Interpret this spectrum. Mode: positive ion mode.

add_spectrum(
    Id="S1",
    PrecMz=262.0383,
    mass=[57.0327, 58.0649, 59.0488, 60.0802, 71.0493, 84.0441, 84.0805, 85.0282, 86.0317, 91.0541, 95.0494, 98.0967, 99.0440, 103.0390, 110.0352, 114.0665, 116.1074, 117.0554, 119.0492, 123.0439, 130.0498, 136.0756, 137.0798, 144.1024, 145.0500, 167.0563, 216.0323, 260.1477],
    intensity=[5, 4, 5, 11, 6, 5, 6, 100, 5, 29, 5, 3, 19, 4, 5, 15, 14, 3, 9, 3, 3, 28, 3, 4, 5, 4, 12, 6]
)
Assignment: Ion formula probably C9H12NO6S+. RT 60 s.
Possible structures for C9H11NO6S [M+H]+ (probability): tyrosine O-sulfate, NC(Cc1ccc(OS(=O)(=O)O)cc1)C(=O)O 0.39; N-sulfotyrosine, O=C(O)C(Cc1ccc(O)cc1)NS(=O)(=O)O 0.08; not listed 0.53
Peaks: 57.0327 C3H5O+; 59.0488 C3H7O+; 71.0493 C4H7O+; 84.0441 C4H6NO+; 84.0805 C5H10N+; 85.0282 C4H5O2+; 91.0541 C7H7+; 95.0494 C6H7O+; 99.0440 C5H7O2+; 119.0492 C8H7O+; 136.0756 C8H10NO+; 145.0500 C6H9O4+; 216.0323 C8H10NO4S+ (CH2O2 lost)

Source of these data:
Source: Homo sapiens
Instrument: impact II
Material: urine
Dose: High concentration
Method: reversed-phase, positive mode
Dataset: MetaboLights MTBLS1572 - GNPS Comparison of Full-Scan, Data-Dependent, and Data-Independent Acquisition Modes in Liquid Chromatography-Mass Spectrometry Based Untargeted Metabolomics.
Tags: GNPS Metabolomics MetaboLights
